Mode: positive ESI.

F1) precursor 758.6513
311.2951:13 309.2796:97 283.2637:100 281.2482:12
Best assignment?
Tentative formulas, best first: C44H88NO8+ 0.89. If right, neutral C44H87NO8, [M+H]+. Retention time: 22.5 min.

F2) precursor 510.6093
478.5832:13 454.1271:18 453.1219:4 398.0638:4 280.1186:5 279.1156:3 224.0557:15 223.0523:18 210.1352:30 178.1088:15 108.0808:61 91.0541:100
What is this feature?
Mass differences fit CH4O to 478.5832. Low-mass fragments fit 108.0808 C7H10N+, 91.0541 C7H7+. Retention time: 12.2 min.

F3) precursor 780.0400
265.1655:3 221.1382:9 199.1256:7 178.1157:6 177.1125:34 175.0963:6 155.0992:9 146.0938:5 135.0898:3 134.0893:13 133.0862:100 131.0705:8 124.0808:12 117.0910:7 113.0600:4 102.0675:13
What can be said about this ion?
Low-mass fragments fit 133.0862 C6H13O3+, 131.0705 C6H11O3+, 117.0910 C6H13O2+. Retention time: 6.2 min.

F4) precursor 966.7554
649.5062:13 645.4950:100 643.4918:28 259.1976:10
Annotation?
Ion formula probably C63H100NO6+. Retention time: 27.8 min.

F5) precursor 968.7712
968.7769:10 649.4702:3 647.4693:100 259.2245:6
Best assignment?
Ion C63H102NO6+, likely [M+NH4]+ of C63H98O6; structure open. Class: Glycerolipids. Retention time: 28.7 min.

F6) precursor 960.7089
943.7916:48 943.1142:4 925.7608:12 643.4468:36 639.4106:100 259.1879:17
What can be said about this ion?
Ion formula probably C63H94NO6+. A better scan would help confirm this. Retention time: 26.1 min.

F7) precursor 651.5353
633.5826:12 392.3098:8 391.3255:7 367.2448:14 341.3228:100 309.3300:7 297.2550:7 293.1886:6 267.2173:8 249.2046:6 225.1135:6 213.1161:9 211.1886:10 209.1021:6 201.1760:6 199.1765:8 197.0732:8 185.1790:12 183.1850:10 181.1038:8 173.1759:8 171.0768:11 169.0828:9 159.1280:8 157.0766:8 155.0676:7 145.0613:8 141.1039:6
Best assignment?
Composition C43H71O4+; not identified further. A better scan would help confirm this. Retention time: 22.6 min.

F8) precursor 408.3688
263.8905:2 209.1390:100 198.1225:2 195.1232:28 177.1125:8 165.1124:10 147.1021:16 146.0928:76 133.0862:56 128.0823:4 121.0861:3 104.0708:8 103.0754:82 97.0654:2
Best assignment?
Low-mass fragments fit 165.1124 C7H17O4+, 147.1021 C7H15O3+, 146.0928 C5H12N3O2+, 133.0862 C6H13O3+, 103.0754 C5H11O2+. Retention time: 8.9 min.

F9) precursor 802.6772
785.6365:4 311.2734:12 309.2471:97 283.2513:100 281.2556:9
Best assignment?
Ion formula probably C46H92NO9+. A better scan would help confirm this. Retention time: 22.1 min.

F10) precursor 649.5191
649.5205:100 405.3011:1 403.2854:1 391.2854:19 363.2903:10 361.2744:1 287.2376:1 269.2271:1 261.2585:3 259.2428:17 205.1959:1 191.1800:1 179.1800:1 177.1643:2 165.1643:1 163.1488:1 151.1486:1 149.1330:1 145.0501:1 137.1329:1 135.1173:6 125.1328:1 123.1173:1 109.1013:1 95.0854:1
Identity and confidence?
Ion formula probably C41H70NaO4+. This ion alone may not settle the call. Retention time: 23.0 min.

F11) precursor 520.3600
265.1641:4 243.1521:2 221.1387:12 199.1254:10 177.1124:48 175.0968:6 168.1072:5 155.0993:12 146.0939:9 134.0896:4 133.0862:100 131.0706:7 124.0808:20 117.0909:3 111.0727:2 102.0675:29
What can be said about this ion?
Low-mass fragments fit 133.0862 C6H13O3+, 131.0706 C6H11O3+. Retention time: 5.7 min.

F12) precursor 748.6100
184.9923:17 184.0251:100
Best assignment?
Ion formula probably C45H82NO7+. Retention time: 21.4 min.

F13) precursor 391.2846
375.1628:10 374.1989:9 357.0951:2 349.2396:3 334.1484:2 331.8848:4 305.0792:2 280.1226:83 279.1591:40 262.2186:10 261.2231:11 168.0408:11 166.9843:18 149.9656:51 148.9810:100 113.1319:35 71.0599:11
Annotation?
Ion C24H39O4+, likely [M+H]+ of C24H38O4; structure open. Some main peaks are unassigned, so the spectrum may be mixed. Retention time: 24.9 min.

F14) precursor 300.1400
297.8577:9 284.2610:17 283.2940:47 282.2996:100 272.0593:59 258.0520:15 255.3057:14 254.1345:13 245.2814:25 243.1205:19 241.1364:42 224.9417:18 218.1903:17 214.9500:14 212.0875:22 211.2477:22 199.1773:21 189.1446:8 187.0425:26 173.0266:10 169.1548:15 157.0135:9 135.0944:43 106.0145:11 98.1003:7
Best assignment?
Mass differences fit CH2O2 to 254.1345. Retention time: 33.8 min.

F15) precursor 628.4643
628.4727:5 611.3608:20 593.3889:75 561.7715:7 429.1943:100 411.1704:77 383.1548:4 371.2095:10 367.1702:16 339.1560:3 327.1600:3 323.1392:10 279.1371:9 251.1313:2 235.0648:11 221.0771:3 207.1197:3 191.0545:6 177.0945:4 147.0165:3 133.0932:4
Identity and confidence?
Composition C31H66NO11+; not identified further. A better scan would help confirm this. Some main peaks are unassigned, so the spectrum may be mixed. Retention time: 7.3 min.

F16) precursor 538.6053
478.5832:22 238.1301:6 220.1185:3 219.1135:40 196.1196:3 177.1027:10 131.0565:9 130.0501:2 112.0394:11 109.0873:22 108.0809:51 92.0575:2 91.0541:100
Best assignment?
Low-mass fragments fit 112.0394 C5H6NO2+, 108.0809 C7H10N+, 91.0541 C7H7+. Retention time: 12.4 min.

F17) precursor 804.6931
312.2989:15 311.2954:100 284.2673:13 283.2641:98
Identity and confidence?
[M+NH4]+ of C46H90O9; probably CCCCCCCCCCCCCCCCCC(=O)OCCOCCOCCOCCOCCOCCOC(=O)CCCCCCCCCCCCCCC or a near isomer. Retention time: 23.1 min.
Ranked candidates for C46H90O9 [M+NH4]+: CCCCCCCCCCCCCCCCCC(=O)OCCOCCOCCOCCOCCOCCOC(=O)CCCCCCCCCCCCCCC: 0.73; not listed: 0.27

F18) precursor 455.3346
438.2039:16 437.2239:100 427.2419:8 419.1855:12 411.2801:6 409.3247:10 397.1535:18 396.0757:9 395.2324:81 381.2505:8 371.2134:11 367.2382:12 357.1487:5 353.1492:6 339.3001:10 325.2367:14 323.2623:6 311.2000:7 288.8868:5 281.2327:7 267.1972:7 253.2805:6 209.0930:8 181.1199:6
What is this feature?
Composition C24H48NaO6+; not identified further. This ion alone may not settle the call. Retention time: 9.8 min.

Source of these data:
MS platform: LTQ Velos ETD
Preparation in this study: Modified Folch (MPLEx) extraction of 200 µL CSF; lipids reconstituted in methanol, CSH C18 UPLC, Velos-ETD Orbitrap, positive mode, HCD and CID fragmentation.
Method: lipidomics LC-MS/MS positive mode
Run type: pooled QC
Dataset: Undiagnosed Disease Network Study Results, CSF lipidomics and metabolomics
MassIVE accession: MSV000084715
